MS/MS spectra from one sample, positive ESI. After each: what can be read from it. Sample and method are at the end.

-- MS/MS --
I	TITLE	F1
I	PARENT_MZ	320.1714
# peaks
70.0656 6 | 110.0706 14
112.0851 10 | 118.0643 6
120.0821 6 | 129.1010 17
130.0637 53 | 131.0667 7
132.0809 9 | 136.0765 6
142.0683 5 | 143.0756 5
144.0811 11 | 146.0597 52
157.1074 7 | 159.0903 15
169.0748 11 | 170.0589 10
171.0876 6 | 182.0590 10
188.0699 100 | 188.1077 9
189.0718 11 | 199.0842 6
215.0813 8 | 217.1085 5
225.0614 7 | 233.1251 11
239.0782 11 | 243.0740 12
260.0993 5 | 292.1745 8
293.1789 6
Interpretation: Best ion formula, uncertain: C15H22N5O3+. The call may need more than this one scan. Confidence 0.63. RT 95 s.
Possible structures for C15H21N5O3 [M+H]+ (probability): N=C(N)NCCCC1NC(=O)C(Cc2ccc(O)cc2)NC1=O: 33% | not listed: 67%
Peaks: 70.0656: C4H8N+ | 110.0706: C5H8N3+ | 112.0851: C5H10N3+ | 118.0643: C8H8N+ | 130.0637: C9H8N+ | 132.0809: C9H10N+ | 144.0811: C10H10N+ | 146.0597: C9H8NO+ | 157.1074: C6H13N4O+ | 159.0903: C10H11N2+ | 169.0748: C11H9N2+ | 170.0589: C11H8NO+ | 171.0876: C6H11N4O2+ | 182.0590: C12H8NO+ | 188.0699: C11H10NO2+ | 188.1077: C12H14NO+ | 215.0813: C12H11N2O2+ | 260.0993: C13H14N3O3+ loss of C2H8N2 | 292.1745: C14H22N5O2+ loss of CO

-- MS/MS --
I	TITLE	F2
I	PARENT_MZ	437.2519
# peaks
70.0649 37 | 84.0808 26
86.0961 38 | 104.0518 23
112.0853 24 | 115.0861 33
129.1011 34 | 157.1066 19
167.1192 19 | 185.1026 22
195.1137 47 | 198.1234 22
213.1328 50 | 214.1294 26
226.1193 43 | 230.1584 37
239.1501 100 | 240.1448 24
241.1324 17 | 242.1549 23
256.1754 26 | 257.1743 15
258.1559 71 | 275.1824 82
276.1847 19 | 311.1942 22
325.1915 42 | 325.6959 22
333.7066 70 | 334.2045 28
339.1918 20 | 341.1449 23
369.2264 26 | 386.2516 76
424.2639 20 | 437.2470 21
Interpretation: Small ions: 115.0861 C5H11N2O+, 86.0961 C5H12N+, 84.0808 C5H10N+, 70.0649 C4H8N+. RT 134 s.

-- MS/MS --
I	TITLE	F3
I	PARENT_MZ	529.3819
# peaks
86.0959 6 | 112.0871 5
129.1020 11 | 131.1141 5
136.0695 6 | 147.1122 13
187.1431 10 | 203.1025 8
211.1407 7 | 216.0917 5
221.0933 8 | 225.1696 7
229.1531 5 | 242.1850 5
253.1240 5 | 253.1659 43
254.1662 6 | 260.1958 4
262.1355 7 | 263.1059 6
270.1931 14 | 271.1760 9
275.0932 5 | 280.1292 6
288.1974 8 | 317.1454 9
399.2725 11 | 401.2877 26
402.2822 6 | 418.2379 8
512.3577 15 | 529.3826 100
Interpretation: Mass differences fit NH3 to 512.3577. Ranked ion formulas (unconfirmed): C28H53N2O7+ 0.69. Assuming C28H53N2O7+: main product ions: 512.3577 C28H50NO7+, 402.2822 C21H40NO6+, 401.2877 C22H41O6+, 399.2725 C22H39O6+, 263.1059 C18H15O2+, 229.1531 C11H21N2O3+, 221.0933 C16H13O+, 203.1025 C8H15N2O4+, 187.1431 C9H19N2O2+, 147.1122 C6H15N2O2+, 86.0959 C5H12N+. RT 52 s.

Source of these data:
Sample origin: Mus musculus
Acquired on: impact
Method: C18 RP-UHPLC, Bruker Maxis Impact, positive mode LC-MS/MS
Tags: GNPS, Metabolomics, mus musculus
